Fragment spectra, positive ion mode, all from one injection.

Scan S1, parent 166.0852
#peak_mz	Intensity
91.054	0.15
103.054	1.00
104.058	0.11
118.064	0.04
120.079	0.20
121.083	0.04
Tentatively Phenylalanine, NC(Cc1ccccc1)C(=O)O (C9H11NO2, [M+H]+). (p = 0.67). Retention time: 55 s.
Chance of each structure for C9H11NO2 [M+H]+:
- Phenylalanine, NC(Cc1ccccc1)C(=O)O (67%)
- other (33%)
Peak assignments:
- 91.054: C7H7+ (loss of C2H5NO2)
- 103.054: C8H7+ (loss of CH5NO2)
- 118.064: C8H8N+ (loss of CH4O2)
- 120.079: C8H10N+ (loss of CH2O2)

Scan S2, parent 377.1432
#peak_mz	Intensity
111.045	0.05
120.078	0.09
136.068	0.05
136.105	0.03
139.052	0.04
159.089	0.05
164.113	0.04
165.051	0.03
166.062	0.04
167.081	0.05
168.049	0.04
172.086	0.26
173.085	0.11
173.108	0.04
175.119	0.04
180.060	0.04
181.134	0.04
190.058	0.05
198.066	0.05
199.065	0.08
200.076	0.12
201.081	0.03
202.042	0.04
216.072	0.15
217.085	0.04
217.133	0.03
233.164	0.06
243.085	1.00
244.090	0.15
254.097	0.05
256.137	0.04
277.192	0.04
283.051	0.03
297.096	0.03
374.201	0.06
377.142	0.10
Tentatively Riboflavin, Cc1cc2nc3c(=O)[nH]c(=O)nc-3n(CC(O)C(O)C(O)CO)c2cc1C (C17H20N4O6, [M+H]+). (p = 0.67). Retention time: 193 s.
Chance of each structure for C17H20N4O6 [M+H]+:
- Riboflavin, Cc1cc2nc3c(=O)[nH]c(=O)nc-3n(CC(O)C(O)C(O)CO)c2cc1C (67%)
- Cc1cc2nc(-c3nnco3)c(=O)n(CC(O)C(O)C(O)CO)c2cc1C (10%)
- Cc1cc2nc3[nH]c(=O)n(CC(O)C(O)C(O)CO)c(=O)c3nc2cc1C (6%)
- other (17%)
Peak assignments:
- 167.081: C8H11N2O2+
- 172.086: C10H10N3+
- 198.066: C11H8N3O+
- 233.164: C14H21N2O+
- 377.142: precursor

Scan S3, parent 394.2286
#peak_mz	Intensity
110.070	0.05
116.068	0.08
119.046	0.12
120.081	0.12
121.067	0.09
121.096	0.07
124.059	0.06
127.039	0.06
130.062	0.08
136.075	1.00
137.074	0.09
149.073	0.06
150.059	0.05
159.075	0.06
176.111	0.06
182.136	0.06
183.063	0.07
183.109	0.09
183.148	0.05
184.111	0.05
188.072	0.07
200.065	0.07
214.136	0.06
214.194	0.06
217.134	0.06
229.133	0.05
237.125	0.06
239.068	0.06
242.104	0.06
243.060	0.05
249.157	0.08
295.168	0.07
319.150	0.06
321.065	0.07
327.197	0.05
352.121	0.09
Ion formula probably C20H32N3O5+. (p = 0.61). Retention time: 206 s.
Chance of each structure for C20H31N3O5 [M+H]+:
- Tyr-Leu-Val, CC(C)CC(NC(=O)C(N)Cc1ccc(O)cc1)C(=O)NC(C(=O)O)C(C)C (8%)
- Tyr-Val-Ile, CCC(C)C(NC(=O)C(NC(=O)C(N)Cc1ccc(O)cc1)C(C)C)C(=O)O (5%)
- Tyr-Val-Leu, CC(C)CC(NC(=O)C(NC(=O)C(N)Cc1ccc(O)cc1)C(C)C)C(=O)O (5%)
- other (82%)
Peak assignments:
- 110.070: C5H8N3+
- 121.096: C4H13N2O2+
- 124.059: C3H10NO4+
- 127.039: C6H7O3+
- 136.075: C8H10NO+
- 159.075: C6H11N2O3+
- 183.063: C9H11O4+
- 183.148: C10H19N2O+
- 184.111: C13H14N+
- 200.065: C7H10N3O4+
- 229.133: C14H17N2O+
- 237.125: C17H17O+
- 249.157: C14H21N2O2+

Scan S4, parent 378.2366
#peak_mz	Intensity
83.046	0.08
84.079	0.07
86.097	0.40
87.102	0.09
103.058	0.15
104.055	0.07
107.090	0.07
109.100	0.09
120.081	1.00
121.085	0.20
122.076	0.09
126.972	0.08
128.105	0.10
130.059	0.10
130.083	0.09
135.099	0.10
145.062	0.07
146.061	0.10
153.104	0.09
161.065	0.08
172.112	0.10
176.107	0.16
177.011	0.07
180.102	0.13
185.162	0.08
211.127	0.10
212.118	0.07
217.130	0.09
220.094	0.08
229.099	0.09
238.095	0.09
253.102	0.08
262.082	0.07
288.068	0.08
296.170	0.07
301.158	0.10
Ion C20H32N3O4+, likely [M+H]+ of C20H31N3O4; structure open. A better scan would help confirm this. (p = 0.75). Retention time: 223 s.
Chance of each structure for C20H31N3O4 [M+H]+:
- Leu-Val-Phe, CC(C)CC(N)C(=O)NC(C(=O)NC(Cc1ccccc1)C(=O)O)C(C)C (14%)
- Phe-Val-Ile, CCC(C)C(NC(=O)C(NC(=O)C(N)Cc1ccccc1)C(C)C)C(=O)O (4%)
- Phe-Leu-Val, CC(C)CC(NC(=O)C(N)Cc1ccccc1)C(=O)NC(C(=O)O)C(C)C (4%)
- Phe-Ile-Val, CCC(C)C(NC(=O)C(N)Cc1ccccc1)C(=O)NC(C(=O)O)C(C)C (3%)
- other (75%)
Peak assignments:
- 84.079: C5H10N+
- 109.100: C8H13+
- 120.081: C8H10N+
- 128.105: C7H14NO+
- 172.112: C12H14N+
- 180.102: C10H14NO2+
- 220.094: C12H14NO3+

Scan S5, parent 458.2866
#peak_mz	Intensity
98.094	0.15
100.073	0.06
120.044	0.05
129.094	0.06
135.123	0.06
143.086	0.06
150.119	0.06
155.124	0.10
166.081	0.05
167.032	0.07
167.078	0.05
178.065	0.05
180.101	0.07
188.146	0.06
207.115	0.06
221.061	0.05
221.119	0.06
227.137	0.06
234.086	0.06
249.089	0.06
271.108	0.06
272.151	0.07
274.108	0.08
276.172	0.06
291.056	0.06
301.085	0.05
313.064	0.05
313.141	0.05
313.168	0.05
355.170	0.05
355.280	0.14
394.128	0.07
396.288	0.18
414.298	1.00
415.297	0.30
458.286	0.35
Ion formula probably C27H40NO5+. (p = 0.50). Retention time: 253 s.
Peak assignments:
- 120.044: C7H6NO+
- 167.032: C8H7O4+
- 178.065: C13H8N+
- 180.101: C10H14NO2+
- 207.115: C16H15+
- 249.089: C17H13O2+
- 313.141: C19H21O4+
- 396.288: C26H38NO2+ (loss of CH2O3)
- 414.298: C26H40NO3+ (loss of CO2)
- 458.286: precursor

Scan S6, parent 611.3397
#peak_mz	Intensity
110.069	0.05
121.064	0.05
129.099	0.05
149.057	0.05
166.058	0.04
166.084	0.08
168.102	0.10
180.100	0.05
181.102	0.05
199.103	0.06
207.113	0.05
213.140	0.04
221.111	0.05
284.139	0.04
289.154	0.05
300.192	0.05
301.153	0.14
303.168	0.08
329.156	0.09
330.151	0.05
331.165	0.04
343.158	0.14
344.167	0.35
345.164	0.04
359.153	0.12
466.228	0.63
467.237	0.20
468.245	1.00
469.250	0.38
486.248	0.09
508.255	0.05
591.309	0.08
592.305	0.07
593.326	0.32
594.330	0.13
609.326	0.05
Ion C33H47N4O7+, likely [M+H]+ of C33H46N4O7; structure open. Class: Tetrapyrroles and derivatives. (p = 0.84). Retention time: 253 s.
Chance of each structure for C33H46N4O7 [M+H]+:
- CCC1C(C=C2NC(Cc3[nH]c(CC4NC(=O)C(C(C)O)=C4C)c(C)c3CCC(=O)O)=C(CCC(=O)O)C2C)NC(=O)C1C (15%)
- CC=C1C(O)NC(Cc2[nH]c(C=c3[nH]c(=C(O)C4NC(=O)C(C)C4CC)c(C)c3CCC(=O)O)c(CCC(=O)O)c2C)C1C (10%)
- CCC1=C(C)C(Cc2[nH]c(Cc3[nH]c(CC4NC(O)C(C)C4CC)c(C)c3CCC(=O)O)c(CCC(=O)O)c2CO)=NC1=O (3%)
- other (72%)
Peak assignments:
- 121.064: C8H9O+
- 168.102: C9H14NO2+
- 199.103: C4H15N4O5+
- 221.111: C8H17N2O5+
- 289.154: C16H21N2O3+
- 301.153: C17H21N2O3+
- 303.168: C17H23N2O3+
- 343.158: C14H23N4O6+
- 344.167: C16H26NO7+
- 359.153: C14H23N4O7+
- 466.228: C26H32N3O5+
- 467.237: C28H35O6+
- 468.245: C26H34N3O5+
- 486.248: C27H36NO7+
- 508.255: C32H34N3O3+
- 593.326: C33H45N4O6+ (loss of H2O)

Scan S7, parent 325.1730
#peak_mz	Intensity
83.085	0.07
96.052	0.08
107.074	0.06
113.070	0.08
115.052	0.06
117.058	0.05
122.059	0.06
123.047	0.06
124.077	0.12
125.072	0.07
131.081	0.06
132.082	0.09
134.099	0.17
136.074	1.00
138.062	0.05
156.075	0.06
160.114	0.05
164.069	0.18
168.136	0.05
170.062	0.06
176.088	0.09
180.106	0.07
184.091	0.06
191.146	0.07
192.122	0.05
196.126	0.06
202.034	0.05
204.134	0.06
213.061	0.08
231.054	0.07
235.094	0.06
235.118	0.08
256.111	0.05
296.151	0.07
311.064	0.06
Small ions: 113.070 C5H9N2O+, 83.085 C6H11+. No formula scored well. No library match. Retention time: 204 s.

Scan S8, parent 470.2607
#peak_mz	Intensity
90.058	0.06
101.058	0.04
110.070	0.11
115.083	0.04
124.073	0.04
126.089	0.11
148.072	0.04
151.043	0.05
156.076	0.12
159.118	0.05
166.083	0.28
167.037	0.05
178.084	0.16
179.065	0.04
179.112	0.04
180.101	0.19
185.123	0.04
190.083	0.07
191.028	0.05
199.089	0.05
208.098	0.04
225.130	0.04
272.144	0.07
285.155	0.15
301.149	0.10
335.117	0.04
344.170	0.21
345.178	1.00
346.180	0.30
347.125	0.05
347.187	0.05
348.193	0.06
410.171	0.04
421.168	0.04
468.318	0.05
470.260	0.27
Ion formula probably C26H36N3O5+. A better scan would help confirm this. (p = 0.69). Retention time: 255 s.
Peak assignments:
- 110.070: C5H8N3+
- 148.072: C4H10N3O3+
- 156.076: C6H10N3O2+
- 178.084: C10H12NO2+
- 179.065: C5H11N2O5+
- 180.101: C10H14NO2+
- 345.178: C19H25N2O4+
- 348.193: C23H26NO2+
- 470.260: precursor

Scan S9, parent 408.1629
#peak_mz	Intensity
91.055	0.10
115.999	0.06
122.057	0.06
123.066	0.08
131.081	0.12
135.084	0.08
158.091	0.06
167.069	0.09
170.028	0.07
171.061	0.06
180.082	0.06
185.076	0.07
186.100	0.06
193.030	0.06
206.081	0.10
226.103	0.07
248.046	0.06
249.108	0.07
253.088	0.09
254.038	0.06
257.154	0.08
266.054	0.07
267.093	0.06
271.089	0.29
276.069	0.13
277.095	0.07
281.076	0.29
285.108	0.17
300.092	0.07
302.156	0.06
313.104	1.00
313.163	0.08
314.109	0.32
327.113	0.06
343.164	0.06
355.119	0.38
Ion formula probably C20H26NO8+. Retention time: 255 s.

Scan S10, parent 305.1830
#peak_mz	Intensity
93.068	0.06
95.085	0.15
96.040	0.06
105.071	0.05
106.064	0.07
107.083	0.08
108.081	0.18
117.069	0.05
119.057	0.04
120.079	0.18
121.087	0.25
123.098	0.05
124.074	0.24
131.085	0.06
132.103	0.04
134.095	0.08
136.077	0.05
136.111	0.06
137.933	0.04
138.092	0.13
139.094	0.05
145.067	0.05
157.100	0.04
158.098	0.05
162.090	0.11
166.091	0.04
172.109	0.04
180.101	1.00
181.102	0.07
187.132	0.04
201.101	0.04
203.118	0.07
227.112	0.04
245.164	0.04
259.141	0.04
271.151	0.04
Ion formula probably C17H25N2O3+. (p = 0.66). Retention time: 239 s.
Peak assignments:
- 95.085: C7H11+
- 106.064: C7H8N+
- 117.069: C9H9+
- 120.079: C8H10N+
- 124.074: C7H10NO+
- 131.085: C10H11+
- 134.095: C9H12N+
- 136.111: C9H14N+
- 157.100: C12H13+
- 162.090: C10H12NO+
- 180.101: C10H14NO2+
- 187.132: C10H19O3+
- 201.101: C12H13N2O+
- 203.118: C12H15N2O+
- 245.164: C15H21N2O+ (loss of C2H4O2)
- 259.141: C15H19N2O2+ (loss of C2H6O)

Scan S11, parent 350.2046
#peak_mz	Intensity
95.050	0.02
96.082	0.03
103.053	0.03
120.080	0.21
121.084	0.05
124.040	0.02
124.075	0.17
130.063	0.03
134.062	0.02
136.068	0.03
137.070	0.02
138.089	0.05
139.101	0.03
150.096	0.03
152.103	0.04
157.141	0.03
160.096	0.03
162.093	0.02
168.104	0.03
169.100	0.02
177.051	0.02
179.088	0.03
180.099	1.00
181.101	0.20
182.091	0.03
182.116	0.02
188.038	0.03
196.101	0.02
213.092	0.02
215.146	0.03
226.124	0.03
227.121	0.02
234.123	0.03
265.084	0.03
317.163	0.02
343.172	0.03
Ion formula probably C18H28N3O4+. (p = 0.55). Retention time: 222 s.
Peak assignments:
- 120.080: C8H10N+
- 124.075: C7H10NO+
- 180.099: C10H14NO2+

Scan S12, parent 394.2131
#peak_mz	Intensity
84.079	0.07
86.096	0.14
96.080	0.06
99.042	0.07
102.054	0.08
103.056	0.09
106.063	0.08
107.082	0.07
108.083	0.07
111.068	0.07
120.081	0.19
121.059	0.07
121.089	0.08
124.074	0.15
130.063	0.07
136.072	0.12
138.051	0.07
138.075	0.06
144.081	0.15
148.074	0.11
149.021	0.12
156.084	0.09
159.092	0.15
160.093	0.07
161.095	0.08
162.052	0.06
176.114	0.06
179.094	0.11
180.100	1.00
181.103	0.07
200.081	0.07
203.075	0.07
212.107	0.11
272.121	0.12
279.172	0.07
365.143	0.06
Small ions: 144.081 C10H10N+, 120.081 C8H10N+, 102.054 C4H8NO2+, 86.096 C5H12N+, 84.079 C5H10N+. Often a marker: 120.081 (phenylalanine immonium); isomers are possible. No formula scored well. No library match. Retention time: 238 s.

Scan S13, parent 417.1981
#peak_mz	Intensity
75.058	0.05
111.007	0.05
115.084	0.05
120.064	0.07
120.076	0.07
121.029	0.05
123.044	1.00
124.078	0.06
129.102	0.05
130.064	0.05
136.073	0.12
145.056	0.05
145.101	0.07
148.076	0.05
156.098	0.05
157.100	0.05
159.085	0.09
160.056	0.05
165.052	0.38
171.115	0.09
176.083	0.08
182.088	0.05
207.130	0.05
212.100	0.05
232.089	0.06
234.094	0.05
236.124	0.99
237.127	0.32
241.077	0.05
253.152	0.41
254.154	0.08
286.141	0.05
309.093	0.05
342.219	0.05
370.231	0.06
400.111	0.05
Ion C22H29N2O6+, likely [M+H]+ of C22H28N2O6; structure open. (p = 0.90). Retention time: 207 s.
Chance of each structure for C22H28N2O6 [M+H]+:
- O=C(CCc1ccc(O)c(O)c1)NCCCCNC(=O)CCc1ccc(O)c(O)c1 (in silico) (21%)
- O=C(CCc1ccc(O)cc1O)NCCCCNC(=O)CCc1ccc(O)cc1O (4%)
- other (75%)
Peak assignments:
- 111.007: C5H3O3+
- 120.064: C4H10NO3+
- 123.044: C7H7O2+
- 129.102: C6H13N2O+
- 130.064: C9H8N+
- 145.101: C11H13+
- 148.076: C9H10NO+
- 157.100: C12H13+
- 171.115: C13H15+
- 253.152: C13H21N2O3+
- 286.141: C17H20NO3+

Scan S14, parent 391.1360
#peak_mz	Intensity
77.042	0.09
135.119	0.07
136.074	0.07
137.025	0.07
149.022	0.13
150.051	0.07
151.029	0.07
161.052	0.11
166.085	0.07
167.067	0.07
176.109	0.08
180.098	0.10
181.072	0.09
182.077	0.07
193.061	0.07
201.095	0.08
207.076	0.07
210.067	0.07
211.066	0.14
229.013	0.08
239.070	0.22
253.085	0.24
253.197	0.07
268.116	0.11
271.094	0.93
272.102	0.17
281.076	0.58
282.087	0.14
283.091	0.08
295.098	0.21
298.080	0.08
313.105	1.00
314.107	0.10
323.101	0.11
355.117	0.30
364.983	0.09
Ion C20H23O8+, likely [M+H]+ of C20H22O8; structure open. (p = 0.73). Retention time: 251 s.
Chance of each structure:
- COc1ccc(-c2c(C(=O)O)cc(OC)c(OC)c2OC)c(CCC(=O)O)c1 as [M+H]+ (5%)
- COc1ccc(-c2c(CCC(=O)O)cc(OC)c(OC)c2OC)c(C(=O)O)c1 as [M+H]+ (5%)
- Torachrysone 8-O-Glucoside, COc1cc(OC2OC(CO)C(O)C(O)C2O)c2c(O)c(C(C)=O)c(C)cc2c1 as [M+H-H2O]+ (3%)
- other (87%)
Peak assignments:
- 149.022: C8H5O3+
- 239.070: C15H11O3+
- 253.085: C16H13O3+
- 271.094: C16H15O4+
- 313.105: C18H17O5+ (loss of C2H6O3)
- 355.117: C20H19O6+ (loss of 2 H2O)

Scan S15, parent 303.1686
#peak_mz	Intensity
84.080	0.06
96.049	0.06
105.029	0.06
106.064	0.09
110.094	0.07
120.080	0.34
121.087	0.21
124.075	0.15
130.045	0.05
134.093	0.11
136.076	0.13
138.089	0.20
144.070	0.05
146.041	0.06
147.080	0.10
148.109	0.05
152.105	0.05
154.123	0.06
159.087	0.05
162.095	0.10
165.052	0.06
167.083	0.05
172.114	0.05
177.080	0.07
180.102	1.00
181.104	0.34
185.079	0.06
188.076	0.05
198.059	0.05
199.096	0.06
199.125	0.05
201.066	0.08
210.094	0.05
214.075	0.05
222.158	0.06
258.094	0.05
Ion C17H23N2O3+, likely [M+H]+ of C17H22N2O3; structure open. (p = 0.84). Retention time: 223 s.
Peak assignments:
- 84.080: C5H10N+
- 105.029: C2H5N2O3+
- 106.064: C7H8N+
- 110.094: C7H12N+
- 120.080: C8H10N+
- 124.075: C7H10NO+
- 136.076: C8H10NO+
- 147.080: C10H11O+
- 152.105: C9H14NO+
- 154.123: C9H16NO+
- 180.102: C10H14NO2+
- 201.066: C11H9N2O2+

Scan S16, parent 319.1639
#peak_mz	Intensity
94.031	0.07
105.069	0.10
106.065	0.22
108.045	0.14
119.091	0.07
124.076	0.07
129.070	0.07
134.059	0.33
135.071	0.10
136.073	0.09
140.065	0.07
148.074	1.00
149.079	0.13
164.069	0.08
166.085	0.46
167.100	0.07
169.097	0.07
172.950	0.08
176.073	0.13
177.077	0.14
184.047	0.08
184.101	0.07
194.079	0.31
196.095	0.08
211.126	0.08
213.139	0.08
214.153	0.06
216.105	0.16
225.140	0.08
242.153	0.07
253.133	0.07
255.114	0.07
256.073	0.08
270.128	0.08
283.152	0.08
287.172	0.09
Ion C17H23N2O4+, likely [M+H]+ of C17H22N2O4; structure open. A better scan would help confirm this. (p = 0.79). Retention time: 248 s.
Peak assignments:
- 105.069: C8H9+
- 106.065: C7H8N+
- 108.045: C6H6NO+
- 124.076: C7H10NO+
- 129.070: C10H9+
- 134.059: C8H8NO+
- 148.074: C9H10NO+
- 164.069: C9H10NO2+
- 166.085: C9H12NO2+
- 167.100: C5H15N2O4+
- 169.097: C8H13N2O2+
- 194.079: C10H12NO3+
- 196.095: C10H14NO3+
- 213.139: C14H17N2+
- 242.153: C16H20NO+ (loss of CH3NO3)
- 253.133: C16H17N2O+ (loss of CH6O3)

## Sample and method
Listed for the study as a whole: Homo sapiens, Bacteria
Instrument: Orbitrap Fusion
Preparation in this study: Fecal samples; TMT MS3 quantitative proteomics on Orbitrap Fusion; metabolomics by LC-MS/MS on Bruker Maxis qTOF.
Data set: UC Severity Multiomics MSV000082094
